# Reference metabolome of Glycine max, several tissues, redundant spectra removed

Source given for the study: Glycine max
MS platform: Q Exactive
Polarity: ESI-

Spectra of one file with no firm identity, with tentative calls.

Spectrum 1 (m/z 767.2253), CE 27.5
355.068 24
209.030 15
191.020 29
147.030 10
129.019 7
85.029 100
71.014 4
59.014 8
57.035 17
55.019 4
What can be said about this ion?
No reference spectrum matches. No confident formula. By mass alone: 147.030 C5H7O5-, 129.019 C5H5O4-, 85.029 C4H5O2-, 59.014 C2H3O2-, 57.035 C3H5O-.

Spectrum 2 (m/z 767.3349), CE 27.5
637.343 32 C30H53O14-
595.335 19 C28H51O13-
577.324 53 C28H49O12-
559.312 23 C28H47O11-
433.281 13 C22H41O8-
113.025 24 C5H5O3-
101.025 24 C4H5O3-
85.029 18 C4H5O2-
71.014 38 C3H3O2-
59.014 100 C2H3O2-
Best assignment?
Ion formula probably C34H55O19-. Estimated probability 0.83.

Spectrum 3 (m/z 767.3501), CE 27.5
767.350 58 C38H55O16- (precursor)
723.432 24
241.108 10 C12H17O5-
197.118 23 C11H17O3-
181.087 13 C10H13O3-
137.097 12 C9H13O-
99.009 16 C4H3O3-
89.024 9 C3H5O3-
71.014 17 C3H3O2-
59.014 100 C2H3O2-
What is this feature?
Ion formula probably C38H55O16-. Estimated probability 0.83.

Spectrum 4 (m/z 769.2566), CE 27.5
769.253 24 C35H45O19- (precursor)
667.221 20 C31H39O16-
625.215 42 C29H37O15-
419.121 22
179.108 100 C11H15O2-
135.118 24 C10H15-
125.024 39 C6H5O3-
71.014 20 C3H3O2-
59.014 49 C2H3O2-
57.035 60 C3H5O-
What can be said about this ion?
Ion formula probably C35H45O19-. Estimated probability 0.81.

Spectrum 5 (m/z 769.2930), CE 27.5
769.292 55 C36H49O18- (precursor)
667.263 26 C32H43O15-
625.251 35 C30H41O14-
197.119 29 C11H17O3-
181.087 25 C10H13O3-
137.097 19 C9H13O-
101.024 11 C4H5O3-
71.014 15 C3H3O2-
59.014 100 C2H3O2-
57.035 28 C3H5O-
Annotation?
Ion formula probably C36H49O18-. Estimated probability 0.83.

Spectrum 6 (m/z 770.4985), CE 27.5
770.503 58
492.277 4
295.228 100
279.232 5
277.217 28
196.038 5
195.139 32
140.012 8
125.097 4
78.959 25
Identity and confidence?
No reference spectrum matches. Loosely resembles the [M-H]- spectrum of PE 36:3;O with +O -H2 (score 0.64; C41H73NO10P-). No confident formula.

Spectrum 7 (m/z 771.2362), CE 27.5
727.247 45 C33H43O18- (loss of CO2)
667.227 32
623.236 31 C30H39O14-
443.121 30 C19H23O12-
179.108 100 C11H15O2-
167.035 76 C8H7O4-
152.012 45 C7H4O4-•
123.045 26 C7H7O2-
122.037 36 C7H6O2-•
59.014 64 C2H3O2-
Best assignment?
C34H43O20-; most likely C34H44O20 as [M-H]-. No structure assigned. Estimated probability 0.78.

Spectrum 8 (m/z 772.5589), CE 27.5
712.538 100 C40H74NO9- (loss of C2H4O2)
532.471 27
225.223 19
119.035 14 C4H7O4-
113.025 17 C5H5O3-
101.025 23 C4H5O3-
89.024 47 C3H5O3-
85.029 13 C4H5O2-
71.014 37 C3H3O2-
59.014 87 C2H3O2-
Annotation?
Tentatively the lipid HexCer 34:2;O3 (C40H75NO9, [M+CH3COO]-). Estimated probability 0.93.

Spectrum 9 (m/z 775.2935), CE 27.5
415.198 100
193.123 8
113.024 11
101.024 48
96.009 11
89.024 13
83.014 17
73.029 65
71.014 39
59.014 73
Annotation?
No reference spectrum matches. No confident formula. By mass alone: 113.024 C5H5O3-, 101.024 C4H5O3-, 96.009 C4H2NO2-, 89.024 C3H5O3-, 83.014 C4H3O2-, 73.029 C3H5O2-, 71.014 C3H3O2-, 59.014 C2H3O2-.

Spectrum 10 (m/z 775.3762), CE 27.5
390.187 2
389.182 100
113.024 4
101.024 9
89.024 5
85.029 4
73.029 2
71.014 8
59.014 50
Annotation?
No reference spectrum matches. No confident formula. By mass alone: 101.024 C4H5O3-, 71.014 C3H3O2-, 59.014 C2H3O2-.

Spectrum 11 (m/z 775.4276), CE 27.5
775.428 100 C42H63O13- (precursor)
661.399 22
633.404 12
329.236 11
141.019 22 C6H5O4-
113.025 33 C5H5O3-
99.009 33 C4H3O3-
85.029 42 C4H5O2-
75.009 38 C2H3O3-
57.035 21 C3H5O-
Best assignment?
Ion formula probably C42H63O13-. Estimated probability 0.61.

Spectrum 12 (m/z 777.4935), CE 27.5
777.494 100 C40H74O12P- (precursor)
311.223 40 C18H31O4-
293.212 18 C18H29O3-
255.233 76 C16H31O2-
211.134 8 C12H19O3-
171.103 30 C9H15O3-
171.007 7 C3H8O6P-
152.996 24 C3H6O5P-
139.113 7 C9H15O-
78.959 33 O3P-
Annotation?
Ion formula probably C40H74O12P-.

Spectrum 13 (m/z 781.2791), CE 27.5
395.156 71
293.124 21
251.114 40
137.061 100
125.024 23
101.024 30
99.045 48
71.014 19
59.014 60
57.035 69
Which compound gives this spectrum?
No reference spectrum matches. No confident formula. By mass alone: 137.061 C8H9O2-, 125.024 C6H5O3-, 101.024 C4H5O3-, 99.045 C5H7O2-, 71.014 C3H3O2-, 59.014 C2H3O2-, 57.035 C3H5O-.

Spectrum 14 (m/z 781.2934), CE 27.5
737.304 7 C36H49O16- (loss of CO2)
269.044 4 C15H9O5-
268.038 6
193.051 85 C10H9O4-
175.040 9 C10H7O3-
160.017 9
149.061 8 C9H9O2-
134.037 100 C8H6O2-•
117.035 8 C8H5O-
59.014 5 C2H3O2-
Which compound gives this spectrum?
Ion formula probably C37H49O18-. Estimated probability 0.65.

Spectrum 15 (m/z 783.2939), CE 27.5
697.293 29 C30H49O18- (loss of C3H2O3)
415.198 33 C20H31O9-
373.187 39 C18H29O8-
341.109 39 C12H21O11-
113.024 37 C5H5O3-
101.024 55 C4H5O3-
89.024 68 C3H5O3-
73.029 29 C3H5O2-
71.014 64 C3H3O2-
59.014 100 C2H3O2-
Identity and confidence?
C33H51O21-; most likely C33H52O21 as [M-H]-. No structure assigned. Estimated probability 0.83.
